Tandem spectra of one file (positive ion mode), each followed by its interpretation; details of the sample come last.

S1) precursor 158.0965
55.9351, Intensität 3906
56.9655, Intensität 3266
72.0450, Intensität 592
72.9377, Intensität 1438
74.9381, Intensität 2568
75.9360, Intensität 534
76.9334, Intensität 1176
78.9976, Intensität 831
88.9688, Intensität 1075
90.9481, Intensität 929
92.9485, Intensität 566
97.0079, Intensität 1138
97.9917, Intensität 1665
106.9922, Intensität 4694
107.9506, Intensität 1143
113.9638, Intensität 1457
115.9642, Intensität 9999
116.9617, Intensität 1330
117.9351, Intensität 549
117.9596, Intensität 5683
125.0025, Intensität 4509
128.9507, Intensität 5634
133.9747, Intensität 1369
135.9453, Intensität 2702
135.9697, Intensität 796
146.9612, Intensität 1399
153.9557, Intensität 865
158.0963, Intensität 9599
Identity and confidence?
Likely inorganic or metal-containing ion. This scan alone may not settle the call. Eluted at 16.6 min.

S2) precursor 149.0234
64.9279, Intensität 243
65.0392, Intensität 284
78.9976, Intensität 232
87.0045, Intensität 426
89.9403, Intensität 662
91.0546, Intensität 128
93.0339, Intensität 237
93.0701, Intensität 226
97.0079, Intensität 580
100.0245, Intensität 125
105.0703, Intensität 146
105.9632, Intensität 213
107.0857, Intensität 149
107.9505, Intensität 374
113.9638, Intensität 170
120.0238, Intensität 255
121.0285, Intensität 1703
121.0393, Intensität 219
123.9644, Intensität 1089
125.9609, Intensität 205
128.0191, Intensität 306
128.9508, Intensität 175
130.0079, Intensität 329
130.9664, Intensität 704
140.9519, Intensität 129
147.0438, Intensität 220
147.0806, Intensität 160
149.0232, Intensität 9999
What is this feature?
Best ion formula, uncertain: C8H5O3+. Possibly formed in the source. Eluted at 16.6 min.

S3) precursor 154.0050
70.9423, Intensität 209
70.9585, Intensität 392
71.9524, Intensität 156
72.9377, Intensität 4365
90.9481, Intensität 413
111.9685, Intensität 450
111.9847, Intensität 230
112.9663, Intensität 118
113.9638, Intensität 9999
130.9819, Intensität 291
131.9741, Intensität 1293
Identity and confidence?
Likely inorganic or metal-containing ion. Eluted at 16.6 min.

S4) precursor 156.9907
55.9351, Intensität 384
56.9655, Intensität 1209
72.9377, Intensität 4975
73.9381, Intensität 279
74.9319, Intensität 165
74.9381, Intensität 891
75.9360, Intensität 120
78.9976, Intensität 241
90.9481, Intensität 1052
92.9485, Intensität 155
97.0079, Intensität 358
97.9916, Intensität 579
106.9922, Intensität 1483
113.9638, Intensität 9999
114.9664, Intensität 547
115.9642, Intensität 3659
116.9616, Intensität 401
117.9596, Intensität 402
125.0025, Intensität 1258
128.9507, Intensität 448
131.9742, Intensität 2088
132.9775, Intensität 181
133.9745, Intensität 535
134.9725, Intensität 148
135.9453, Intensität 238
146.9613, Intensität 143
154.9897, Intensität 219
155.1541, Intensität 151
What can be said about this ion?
Likely inorganic or metal-containing ion. Eluted at 16.6 min.

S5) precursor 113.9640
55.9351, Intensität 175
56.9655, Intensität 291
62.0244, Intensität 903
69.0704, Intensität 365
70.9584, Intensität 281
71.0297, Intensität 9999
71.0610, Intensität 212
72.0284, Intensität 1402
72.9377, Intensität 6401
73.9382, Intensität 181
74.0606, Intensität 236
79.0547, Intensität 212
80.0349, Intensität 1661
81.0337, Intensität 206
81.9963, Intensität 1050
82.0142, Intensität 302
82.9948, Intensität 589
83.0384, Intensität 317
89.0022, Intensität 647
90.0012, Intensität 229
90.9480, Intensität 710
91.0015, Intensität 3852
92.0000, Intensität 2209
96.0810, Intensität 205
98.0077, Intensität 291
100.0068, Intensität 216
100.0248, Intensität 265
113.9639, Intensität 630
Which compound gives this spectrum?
Reads as iron adduct ion (FeC2H4NO+). This scan alone may not settle the call. Eluted at 16.6 min.

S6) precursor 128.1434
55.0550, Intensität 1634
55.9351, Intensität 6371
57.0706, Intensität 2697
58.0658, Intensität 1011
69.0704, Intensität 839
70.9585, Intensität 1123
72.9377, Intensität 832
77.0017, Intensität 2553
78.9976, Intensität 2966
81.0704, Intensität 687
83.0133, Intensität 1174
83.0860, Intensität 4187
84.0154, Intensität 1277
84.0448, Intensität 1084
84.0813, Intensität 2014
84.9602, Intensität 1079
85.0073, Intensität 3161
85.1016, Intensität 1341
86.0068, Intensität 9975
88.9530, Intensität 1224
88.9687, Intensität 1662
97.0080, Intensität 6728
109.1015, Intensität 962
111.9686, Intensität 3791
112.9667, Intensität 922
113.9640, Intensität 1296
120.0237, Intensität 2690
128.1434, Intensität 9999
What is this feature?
Best ion formula, uncertain: C8H18N+. The call may need more than this one scan. Much of the strong signal is not assigned to this ion. Eluted at 16.6 min.

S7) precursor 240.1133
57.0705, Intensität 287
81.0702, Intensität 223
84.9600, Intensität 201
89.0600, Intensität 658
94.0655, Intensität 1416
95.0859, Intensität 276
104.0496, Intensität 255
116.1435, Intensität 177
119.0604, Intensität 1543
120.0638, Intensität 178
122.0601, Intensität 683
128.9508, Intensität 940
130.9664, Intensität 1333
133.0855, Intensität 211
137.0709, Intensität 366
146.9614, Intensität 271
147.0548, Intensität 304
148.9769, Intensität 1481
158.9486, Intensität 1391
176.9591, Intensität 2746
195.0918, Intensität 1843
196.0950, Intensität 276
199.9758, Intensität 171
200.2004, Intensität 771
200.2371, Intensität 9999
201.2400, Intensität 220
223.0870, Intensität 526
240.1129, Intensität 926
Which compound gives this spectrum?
Likely formula C14H13N3O ([M+H]+, ion C14H14N3O+). Much of the strong signal is not assigned to this ion. Eluted at 16.6 min.

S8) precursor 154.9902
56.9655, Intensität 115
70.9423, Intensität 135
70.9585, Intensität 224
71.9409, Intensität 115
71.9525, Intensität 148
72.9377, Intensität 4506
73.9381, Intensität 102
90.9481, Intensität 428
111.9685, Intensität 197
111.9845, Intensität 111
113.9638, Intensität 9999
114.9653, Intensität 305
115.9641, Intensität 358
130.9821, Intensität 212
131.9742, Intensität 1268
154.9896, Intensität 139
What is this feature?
Likely inorganic or metal-containing ion. Eluted at 16.6 min.

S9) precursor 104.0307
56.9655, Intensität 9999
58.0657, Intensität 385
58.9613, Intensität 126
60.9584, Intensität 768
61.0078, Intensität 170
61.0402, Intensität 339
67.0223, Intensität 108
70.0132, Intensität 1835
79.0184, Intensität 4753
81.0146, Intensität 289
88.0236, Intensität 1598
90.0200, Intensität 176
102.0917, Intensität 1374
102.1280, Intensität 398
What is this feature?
Formula: undetermined. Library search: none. Eluted at 16.5 min.

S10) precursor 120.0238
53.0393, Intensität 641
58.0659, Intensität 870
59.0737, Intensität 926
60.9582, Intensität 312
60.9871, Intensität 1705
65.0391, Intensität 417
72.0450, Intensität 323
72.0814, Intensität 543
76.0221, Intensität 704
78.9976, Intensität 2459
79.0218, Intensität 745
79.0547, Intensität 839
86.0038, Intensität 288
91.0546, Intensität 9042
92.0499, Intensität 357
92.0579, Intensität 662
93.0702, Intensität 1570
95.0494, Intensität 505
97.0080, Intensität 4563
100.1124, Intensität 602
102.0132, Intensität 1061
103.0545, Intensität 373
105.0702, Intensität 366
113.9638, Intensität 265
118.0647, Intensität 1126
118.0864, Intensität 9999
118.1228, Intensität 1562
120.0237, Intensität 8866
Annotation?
Mass differences fit H2O to 102.0132. Formula: undetermined. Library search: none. Eluted at 16.6 min.

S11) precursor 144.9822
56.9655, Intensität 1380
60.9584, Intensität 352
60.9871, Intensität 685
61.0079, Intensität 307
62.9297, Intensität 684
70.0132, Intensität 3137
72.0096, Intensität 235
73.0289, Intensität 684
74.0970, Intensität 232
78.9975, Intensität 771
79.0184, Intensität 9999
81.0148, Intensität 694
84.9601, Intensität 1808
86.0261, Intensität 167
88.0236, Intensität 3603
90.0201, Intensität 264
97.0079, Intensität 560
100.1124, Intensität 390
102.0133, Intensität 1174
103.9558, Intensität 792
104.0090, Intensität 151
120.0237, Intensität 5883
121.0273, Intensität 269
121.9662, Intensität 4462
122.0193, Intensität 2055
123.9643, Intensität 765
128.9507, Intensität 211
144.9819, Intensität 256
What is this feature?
Mass differences fit C2H4O2 to 84.9601. Formula: undetermined. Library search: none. Eluted at 16.6 min.

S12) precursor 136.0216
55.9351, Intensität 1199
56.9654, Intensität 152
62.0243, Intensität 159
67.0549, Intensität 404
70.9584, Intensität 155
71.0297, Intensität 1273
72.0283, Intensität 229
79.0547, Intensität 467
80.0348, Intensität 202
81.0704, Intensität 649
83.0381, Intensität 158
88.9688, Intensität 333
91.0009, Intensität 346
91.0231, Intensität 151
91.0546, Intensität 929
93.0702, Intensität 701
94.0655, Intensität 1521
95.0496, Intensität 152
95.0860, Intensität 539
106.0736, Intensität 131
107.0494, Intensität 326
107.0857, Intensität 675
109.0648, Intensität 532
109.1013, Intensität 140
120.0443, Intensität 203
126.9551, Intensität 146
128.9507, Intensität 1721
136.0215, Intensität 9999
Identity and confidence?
Likely inorganic or metal-containing ion. This scan alone may not settle the call. Eluted at 16.6 min.

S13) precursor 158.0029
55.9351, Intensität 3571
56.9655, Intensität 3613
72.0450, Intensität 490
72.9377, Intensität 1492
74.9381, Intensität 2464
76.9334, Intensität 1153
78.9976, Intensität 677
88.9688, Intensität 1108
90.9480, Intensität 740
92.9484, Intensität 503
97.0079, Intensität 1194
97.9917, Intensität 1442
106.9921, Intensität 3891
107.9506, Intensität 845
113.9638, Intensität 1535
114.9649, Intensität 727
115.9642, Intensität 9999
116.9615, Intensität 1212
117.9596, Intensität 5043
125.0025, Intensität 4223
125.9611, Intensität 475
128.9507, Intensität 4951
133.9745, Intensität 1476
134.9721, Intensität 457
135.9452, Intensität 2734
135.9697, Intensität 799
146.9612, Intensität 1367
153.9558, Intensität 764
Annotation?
Likely inorganic or metal-containing ion. Eluted at 16.6 min.

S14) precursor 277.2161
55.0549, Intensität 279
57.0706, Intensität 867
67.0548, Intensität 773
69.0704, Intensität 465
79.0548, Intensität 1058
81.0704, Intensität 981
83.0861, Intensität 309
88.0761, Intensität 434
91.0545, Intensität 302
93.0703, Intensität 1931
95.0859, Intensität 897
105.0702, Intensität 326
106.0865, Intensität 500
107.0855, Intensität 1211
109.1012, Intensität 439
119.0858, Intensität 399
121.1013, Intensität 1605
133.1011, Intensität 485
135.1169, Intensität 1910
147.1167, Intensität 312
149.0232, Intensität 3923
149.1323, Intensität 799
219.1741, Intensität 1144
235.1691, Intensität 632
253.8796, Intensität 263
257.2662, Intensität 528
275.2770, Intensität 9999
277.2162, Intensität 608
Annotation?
Composition C18H29O2+; not identified further. Much of the strong signal is not assigned to this ion. Eluted at 16.5 min.

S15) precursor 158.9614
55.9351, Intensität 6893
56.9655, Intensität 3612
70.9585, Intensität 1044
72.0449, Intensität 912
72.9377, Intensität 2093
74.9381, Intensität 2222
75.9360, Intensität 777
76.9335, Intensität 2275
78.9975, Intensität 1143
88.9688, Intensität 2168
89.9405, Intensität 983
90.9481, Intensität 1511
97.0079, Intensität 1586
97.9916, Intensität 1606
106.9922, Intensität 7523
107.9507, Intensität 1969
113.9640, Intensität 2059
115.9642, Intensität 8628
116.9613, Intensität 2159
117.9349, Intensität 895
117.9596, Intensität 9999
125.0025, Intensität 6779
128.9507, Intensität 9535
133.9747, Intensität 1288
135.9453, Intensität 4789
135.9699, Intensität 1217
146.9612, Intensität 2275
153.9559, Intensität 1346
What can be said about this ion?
Likely inorganic or metal-containing ion. Eluted at 16.5 min.

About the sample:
Organism or sample type: Nelumbo nucifera
Mass spectrometer: Q Exactive
Study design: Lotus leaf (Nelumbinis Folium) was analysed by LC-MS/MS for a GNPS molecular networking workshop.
Run details: method: Q Exactive; material: leaf
Project: Workshop molecular network
Keywords: Lotus leaf (Nelumbinis Folium), GNPS
